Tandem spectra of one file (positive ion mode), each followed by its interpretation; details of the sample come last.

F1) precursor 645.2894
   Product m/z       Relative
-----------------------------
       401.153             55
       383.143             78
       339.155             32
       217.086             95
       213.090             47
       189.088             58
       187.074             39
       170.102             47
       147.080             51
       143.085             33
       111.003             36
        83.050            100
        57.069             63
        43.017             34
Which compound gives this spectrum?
Tentative composition C32H46NaO12+. Retention 231 s.
Candidates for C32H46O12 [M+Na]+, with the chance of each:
- thapsigargicin, CC=C(C)C(=O)OC1C(C)=C2C(C1OC(=O)CCCCC)C(C)(OC(C)=O)CC(OC(=O)CCC)C1(O)C2OC(=O)C1(C)O: 22%
- Thapsitranstagin, CC=C(C)C(=O)OC1C(C)=C2C(C1OC(=O)CC(C)C)C(C)(OC(C)=O)CC(OC(=O)C(C)CC)C1(O)C2OC(=O)C1(C)O: 6%
- not listed: 72%
Peak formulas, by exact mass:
- 43.017: C2H3O+
- 57.069: C4H9+
- 143.085: C11H11+
- 147.080: C10H11O+
- 187.074: C12H11O2+
- 189.088: C10H14NaO2+
- 213.090: C14H13O2+
- 217.086: C13H13O3+
- 339.155: C19H24NaO4+

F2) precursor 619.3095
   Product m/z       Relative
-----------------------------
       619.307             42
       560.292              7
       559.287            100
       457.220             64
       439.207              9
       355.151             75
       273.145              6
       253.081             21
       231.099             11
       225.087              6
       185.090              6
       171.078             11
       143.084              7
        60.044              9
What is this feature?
Tentative composition C31H48NaO11+. Retention 228 s.
Candidates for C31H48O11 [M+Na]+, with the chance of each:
- CCOC1CC2CC(C3(C)C(C)CC(OC(C)=O)C4(COC(C)=O)C3CC(O)C(OC(=O)C(C)CC)C43CO3)OC2O1: 22%
- not listed: 78%
Peak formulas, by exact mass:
- 143.084: C11H11+
- 171.078: C10H12NaO+
- 225.087: C13H14NaO2+
- 231.099: C12H16NaO3+
- 273.145: C15H22NaO3+
- 355.151: C19H24NaO5+
- 439.207: C24H32NaO6+
- 457.220: C24H34NaO7+
- 559.287: C29H44NaO9+ loss of C2H4O2
- 619.307: precursor

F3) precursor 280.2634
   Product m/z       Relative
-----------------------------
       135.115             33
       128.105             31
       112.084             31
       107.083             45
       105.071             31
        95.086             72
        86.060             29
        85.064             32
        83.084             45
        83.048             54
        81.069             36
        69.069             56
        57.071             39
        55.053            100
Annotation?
A weak lead: FA 18:2 amide, C18H33NO, [M+H]+. Retention 234 s.
Peak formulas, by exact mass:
- 55.053: C4H7+
- 69.069: C5H9+
- 81.069: C6H9+
- 85.064: C5H9O+
- 86.060: C4H8NO+
- 95.086: C7H11+

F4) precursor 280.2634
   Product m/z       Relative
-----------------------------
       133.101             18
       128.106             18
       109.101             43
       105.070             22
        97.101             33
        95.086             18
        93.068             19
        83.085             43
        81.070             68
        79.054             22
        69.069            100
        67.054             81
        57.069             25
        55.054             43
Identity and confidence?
A weak lead: FA 18:2 amide, C18H33NO, [M+H]+. Retention 232 s.
Peak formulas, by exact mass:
- 55.054: C4H7+
- 57.069: C4H9+
- 67.054: C5H7+
- 69.069: C5H9+
- 79.054: C6H7+
- 81.070: C6H9+
- 83.085: C6H11+
- 95.086: C7H11+
- 97.101: C7H13+
- 105.070: C8H9+
- 109.101: C8H13+
- 128.106: C7H14NO+
- 133.101: C10H13+

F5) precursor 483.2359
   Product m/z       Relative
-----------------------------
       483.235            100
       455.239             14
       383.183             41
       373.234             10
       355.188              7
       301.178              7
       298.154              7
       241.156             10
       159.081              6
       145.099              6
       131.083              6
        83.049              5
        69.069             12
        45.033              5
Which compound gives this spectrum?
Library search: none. Formula: undetermined. Mass differences fit CO to 455.239. Low-mass fragments fit 69.069 C5H9+, 45.033 C2H5O+. Retention 250 s.

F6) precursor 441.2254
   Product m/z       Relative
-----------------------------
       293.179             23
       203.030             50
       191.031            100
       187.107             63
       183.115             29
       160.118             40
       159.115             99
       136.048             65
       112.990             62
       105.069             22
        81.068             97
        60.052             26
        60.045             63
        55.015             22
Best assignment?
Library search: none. Formula: undetermined. Low-mass fragments fit 105.069 C8H9+, 60.045 C2H6NO+. Retention 225 s.

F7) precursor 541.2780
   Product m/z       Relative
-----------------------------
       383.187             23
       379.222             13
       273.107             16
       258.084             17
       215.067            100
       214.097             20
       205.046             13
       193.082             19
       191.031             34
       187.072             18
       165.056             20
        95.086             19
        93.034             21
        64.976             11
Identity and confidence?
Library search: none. Formula: undetermined. Low-mass fragments fit 95.086 C7H11+, 93.034 C6H5O+. Retention 239 s.

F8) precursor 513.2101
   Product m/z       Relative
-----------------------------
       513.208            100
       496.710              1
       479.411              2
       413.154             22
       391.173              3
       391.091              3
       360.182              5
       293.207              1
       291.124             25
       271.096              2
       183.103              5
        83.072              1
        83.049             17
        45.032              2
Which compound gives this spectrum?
Tentative composition C26H34NaO9+. A better scan would help confirm this. Retention 249 s.
Peak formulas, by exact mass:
- 83.049: C5H7O+
- 271.096: C16H15O4+
- 413.154: C21H26NaO7+
- 513.208: precursor

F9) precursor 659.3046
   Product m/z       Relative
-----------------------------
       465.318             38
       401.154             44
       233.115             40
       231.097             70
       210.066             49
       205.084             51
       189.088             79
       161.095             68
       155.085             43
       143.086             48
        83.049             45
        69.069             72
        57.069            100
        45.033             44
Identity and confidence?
Likely formula C33H48O12 ([M+Na]+, ion C33H48NaO12+). A better scan would help confirm this. Retention 228 s.
Candidates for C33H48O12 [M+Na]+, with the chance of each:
- CC=C(C)C(=O)OC1C(C)=C2C(C1OC(=O)CCCCCC)C(C)(OC(C)=O)CC(OC(=O)CCC)C1(O)C2OC(=O)C1(C)O (in silico): 8%
- CC=C(C)C(=O)OC1C(C)=C2C(C1OC(=O)CCCCCCC)C(C)(OC(C)=O)CC(OC(=O)CC)C1(O)C2OC(=O)C1(C)O: 6%
- CC=C(C)C(=O)OC1C(C)=C2C(C1OC(=O)CCCCC)C(C)(OC(C)=O)CC(OC(=O)CCC)C1(O)C2OC2OCOC21C: 4%
- not listed: 82%
Peak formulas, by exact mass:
- 45.033: C2H5O+
- 57.069: C4H9+
- 69.069: C5H9+
- 83.049: C5H7O+
- 155.085: C12H11+
- 189.088: C10H14NaO2+
- 205.084: C12H13O3+
- 210.066: C14H10O2+•
- 231.097: C12H16NaO3+
- 233.115: C12H18NaO3+

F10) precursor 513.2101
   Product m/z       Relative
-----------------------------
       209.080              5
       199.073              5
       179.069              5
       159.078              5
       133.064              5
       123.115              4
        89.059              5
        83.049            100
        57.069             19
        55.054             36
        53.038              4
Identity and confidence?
Tentative composition C26H34NaO9+. A better scan would help confirm this. Retention 241 s.
Peak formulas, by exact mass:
- 53.038: C4H5+
- 55.054: C4H7+
- 57.069: C4H9+
- 83.049: C5H7O+
- 89.059: C4H9O2+
- 133.064: C9H9O+
- 159.078: C9H12NaO+
- 199.073: C11H12NaO2+
- 209.080: C11H13O4+

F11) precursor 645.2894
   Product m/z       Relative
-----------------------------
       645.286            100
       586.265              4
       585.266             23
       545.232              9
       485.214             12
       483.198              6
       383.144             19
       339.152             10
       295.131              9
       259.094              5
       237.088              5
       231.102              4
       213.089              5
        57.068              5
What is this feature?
Tentative composition C32H46NaO12+. A better scan would help confirm this. Retention 231 s.
Candidates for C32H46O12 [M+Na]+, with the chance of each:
- thapsigargicin, CC=C(C)C(=O)OC1C(C)=C2C(C1OC(=O)CCCCC)C(C)(OC(C)=O)CC(OC(=O)CCC)C1(O)C2OC(=O)C1(C)O: 23%
- CC=C(C)C(=O)OC1C(C)=C2C(C1OC(=O)CCCCCCC)C(C)(OC(C)=O)CC(OC(C)=O)C1(O)C2OC(=O)C1(C)O: 4%
- CC=C(C)C(=O)OC1C(C)=C2C(C1OC(=O)CCCC)C(C)(OC(C)=O)CC(OC(=O)C(C)CC)C1(O)C2OC(=O)C1(C)O: 3%
- not listed: 70%
Peak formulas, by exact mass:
- 213.089: C14H13O2+
- 231.102: C14H15O3+
- 237.088: C14H14NaO2+
- 259.094: C13H16NaO4+
- 383.144: C20H24NaO6+
- 483.198: C25H32NaO8+
- 545.232: C27H38NaO10+
- 585.266: C30H42NaO10+ loss of C2H4O2
- 645.286: precursor

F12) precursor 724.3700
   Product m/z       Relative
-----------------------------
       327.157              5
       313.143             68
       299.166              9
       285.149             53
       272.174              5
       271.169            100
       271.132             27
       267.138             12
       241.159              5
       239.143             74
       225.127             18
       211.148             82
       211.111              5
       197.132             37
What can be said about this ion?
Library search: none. Candidate ion formulas, none certain: C40H54NO11+ (91% of fragment height). Retention 224 s.

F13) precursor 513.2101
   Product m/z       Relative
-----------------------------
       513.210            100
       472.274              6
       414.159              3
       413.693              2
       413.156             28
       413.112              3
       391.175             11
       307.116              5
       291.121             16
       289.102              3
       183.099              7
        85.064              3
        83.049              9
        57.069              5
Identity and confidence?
Tentative composition C26H34NaO9+. A better scan would help confirm this. Retention 244 s.
Peak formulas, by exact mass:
- 57.069: C4H9+
- 83.049: C5H7O+
- 183.099: C8H16NaO3+
- 289.102: C14H18NaO5+
- 291.121: C16H19O5+
- 391.175: C21H27O7+
- 513.210: precursor

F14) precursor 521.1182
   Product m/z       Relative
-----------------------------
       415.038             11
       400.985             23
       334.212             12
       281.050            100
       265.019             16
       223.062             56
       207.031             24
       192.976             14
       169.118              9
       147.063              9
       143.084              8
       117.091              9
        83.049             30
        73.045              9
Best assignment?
Reads as siloxane background ion. A better scan would help confirm this. Retention 236 s.

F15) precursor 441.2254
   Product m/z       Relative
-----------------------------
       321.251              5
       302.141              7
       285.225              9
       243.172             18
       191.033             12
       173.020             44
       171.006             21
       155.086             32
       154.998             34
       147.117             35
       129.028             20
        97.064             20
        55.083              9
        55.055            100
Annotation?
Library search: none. Formula: undetermined. Low-mass fragments fit 147.117 C11H15+, 55.055 C4H7+. Retention 223 s.

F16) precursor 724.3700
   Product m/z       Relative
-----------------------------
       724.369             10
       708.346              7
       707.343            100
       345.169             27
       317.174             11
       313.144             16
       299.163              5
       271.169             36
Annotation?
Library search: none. Candidate ion formulas, none certain: C40H54NO11+ (97% of fragment height). If right, neutral C40H50O11, [M+NH4]+. If C40H54NO11+: fragments: 707.343 C40H51O11+, 345.169 C20H25O5+, 317.174 C19H25O4+, 313.144 C19H21O4+, 299.163 C19H23O3+, 271.169 C18H23O2+. Mass differences fit NH3 to 707.343. Retention 222 s.

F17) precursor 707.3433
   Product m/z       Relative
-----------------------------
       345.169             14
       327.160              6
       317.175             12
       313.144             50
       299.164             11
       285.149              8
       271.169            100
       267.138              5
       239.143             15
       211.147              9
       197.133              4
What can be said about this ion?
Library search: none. Candidate ion formulas, none certain: C28H55N2O18+ (96% of fragment height). Retention 221 s.

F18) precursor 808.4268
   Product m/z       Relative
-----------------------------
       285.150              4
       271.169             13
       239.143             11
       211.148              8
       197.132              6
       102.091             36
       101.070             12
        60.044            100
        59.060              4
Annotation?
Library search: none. Formula: undetermined. Low-mass fragments fit 101.070 C4H9N2O+, 60.044 C2H6NO+. Retention 221 s.

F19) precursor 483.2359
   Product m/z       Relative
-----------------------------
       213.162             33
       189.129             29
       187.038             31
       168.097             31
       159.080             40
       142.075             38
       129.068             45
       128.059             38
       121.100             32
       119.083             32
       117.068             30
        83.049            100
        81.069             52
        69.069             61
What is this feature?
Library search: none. Formula: undetermined. Low-mass fragments fit 121.100 C9H13+, 83.049 C5H7O+, 69.069 C5H9+. Retention 250 s.

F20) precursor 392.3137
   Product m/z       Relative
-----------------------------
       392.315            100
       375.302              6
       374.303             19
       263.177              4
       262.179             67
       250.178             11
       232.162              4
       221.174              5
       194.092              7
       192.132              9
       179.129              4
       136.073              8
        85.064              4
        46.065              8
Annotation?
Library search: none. Candidate ion formulas, none certain: C24H42NO3+ (38% of fragment height). If right, neutral C24H41NO3, [M+H]+. If C24H42NO3+: fragment formulas: 374.303 C24H40NO2+, 262.179 C16H24NO2+, 250.178 C15H24NO2+, 85.064 C5H9O+, 46.065 C2H8N+. Mass differences fit H2O to 374.303. Retention 240 s.

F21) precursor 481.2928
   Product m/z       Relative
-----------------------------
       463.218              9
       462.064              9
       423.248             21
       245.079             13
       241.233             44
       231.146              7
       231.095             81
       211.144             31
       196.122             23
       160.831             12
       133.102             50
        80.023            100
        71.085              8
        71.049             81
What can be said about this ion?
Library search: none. Formula: undetermined. Low-mass fragments fit 80.023 C3H2N3+, 71.085 C5H11+. Retention 233 s.

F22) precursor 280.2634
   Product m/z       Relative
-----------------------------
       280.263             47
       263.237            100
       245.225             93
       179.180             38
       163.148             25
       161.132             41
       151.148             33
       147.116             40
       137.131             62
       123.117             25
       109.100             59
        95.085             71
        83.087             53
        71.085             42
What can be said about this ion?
A weak lead: FA 18:2 amide, C18H33NO, [M+H]+. Retention 232 s.
Peak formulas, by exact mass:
- 71.085: C5H11+
- 95.085: C7H11+
- 109.100: C8H13+
- 123.117: C9H15+
- 137.131: C10H17+
- 147.116: C11H15+
- 151.148: C11H19+
- 163.148: C12H19+
- 179.180: C13H23+
- 245.225: C18H29+ loss of H2O + NH3
- 263.237: C18H31O+ loss of NH3
- 280.263: precursor

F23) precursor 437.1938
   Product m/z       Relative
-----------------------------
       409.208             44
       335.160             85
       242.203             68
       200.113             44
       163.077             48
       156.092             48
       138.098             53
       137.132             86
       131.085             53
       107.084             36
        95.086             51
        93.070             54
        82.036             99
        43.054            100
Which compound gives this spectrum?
[M+Na]+ of C24H30O6; best candidate, uncertain: Eplerenone, COC(=O)C1CC2=CC(=O)CCC2(C)C23OC2CC2(C)C(CCC24CCC(=O)O4)C13. Retention 226 s.
Candidates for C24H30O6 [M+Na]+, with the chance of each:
- Eplerenone, COC(=O)C1CC2=CC(=O)CCC2(C)C23OC2CC2(C)C(CCC24CCC(=O)O4)C13: 56%
- CC(=O)OCC(=O)C1(O)C(C)CC2C3CCC4=CC(=O)C=CC4(C)C3C(=O)CC21C: 7%
- not listed: 37%
Peak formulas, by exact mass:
- 43.054: C3H7+
- 93.070: C7H9+
- 95.086: C7H11+
- 131.085: C10H11+
- 137.132: C10H17+
- 156.092: C12H12+•
- 242.203: C18H26+•
- 335.160: C20H24NaO3+

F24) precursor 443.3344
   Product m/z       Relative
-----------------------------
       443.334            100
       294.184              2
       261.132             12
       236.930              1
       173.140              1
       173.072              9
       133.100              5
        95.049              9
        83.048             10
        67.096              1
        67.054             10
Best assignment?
Likely formula C23H48O6 ([M+Na]+, ion C23H48NaO6+). Likely class: Organooxygen compounds. This ion alone may not settle the call. Retention 242 s.
Peak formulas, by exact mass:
- 67.054: C5H7+
- 83.048: C5H7O+
- 95.049: C6H7O+
- 133.100: C10H13+
- 443.334: precursor

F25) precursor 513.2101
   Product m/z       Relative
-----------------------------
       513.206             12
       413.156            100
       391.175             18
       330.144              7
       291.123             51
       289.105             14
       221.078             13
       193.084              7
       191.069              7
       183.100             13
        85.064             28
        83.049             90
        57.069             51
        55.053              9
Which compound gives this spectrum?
Tentative composition C26H34NaO9+. A better scan would help confirm this. Retention 244 s.
Peak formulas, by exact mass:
- 55.053: C4H7+
- 57.069: C4H9+
- 83.049: C5H7O+
- 85.064: C5H9O+
- 183.100: C8H16NaO3+
- 193.084: C9H14NaO3+
- 221.078: C10H14NaO4+
- 291.123: C16H19O5+
- 391.175: C21H27O7+
- 413.156: C21H26NaO7+
- 513.206: precursor

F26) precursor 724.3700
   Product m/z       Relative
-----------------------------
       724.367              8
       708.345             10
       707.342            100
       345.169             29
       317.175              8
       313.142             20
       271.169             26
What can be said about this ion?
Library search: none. Candidate ion formulas, none certain: C40H54NO11+ (91% of fragment height). If C40H54NO11+: fragments: 707.342 C40H51O11+, 345.169 C20H25O5+, 317.175 C19H25O4+, 313.142 C19H21O4+, 271.169 C18H23O2+. Mass differences fit NH3 to 707.342. Retention 224 s.

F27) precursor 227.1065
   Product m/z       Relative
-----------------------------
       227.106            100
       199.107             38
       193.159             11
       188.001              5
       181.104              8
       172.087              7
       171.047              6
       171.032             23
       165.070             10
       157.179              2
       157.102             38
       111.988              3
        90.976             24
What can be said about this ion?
Composition C15H15O2+; not identified further. A better scan would help confirm this. Retention 237 s.

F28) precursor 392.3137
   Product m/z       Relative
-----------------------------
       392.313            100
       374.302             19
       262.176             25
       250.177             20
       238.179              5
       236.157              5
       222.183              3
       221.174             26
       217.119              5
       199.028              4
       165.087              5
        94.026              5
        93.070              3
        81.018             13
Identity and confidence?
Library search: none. Candidate ion formulas, none certain: C22H43NNaO3+ (71% of fragment height). Mass differences fit H2O to 374.302. Low-mass fragments fit 93.070 C7H9+. Retention 237 s.

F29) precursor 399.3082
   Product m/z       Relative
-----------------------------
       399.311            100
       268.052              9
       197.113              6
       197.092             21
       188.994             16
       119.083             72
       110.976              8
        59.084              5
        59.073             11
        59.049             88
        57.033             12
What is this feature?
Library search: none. Candidate ion formulas, none certain: C21H44NaO5+ (69% of fragment height). Low-mass fragments fit 59.049 C3H7O+, 57.033 C3H5O+. Retention 243 s.

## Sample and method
Species: Thapsia garganica
Preparation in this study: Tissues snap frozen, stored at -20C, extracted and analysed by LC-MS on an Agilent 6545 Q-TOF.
Title: Thapsia Chemical Defense
Keywords: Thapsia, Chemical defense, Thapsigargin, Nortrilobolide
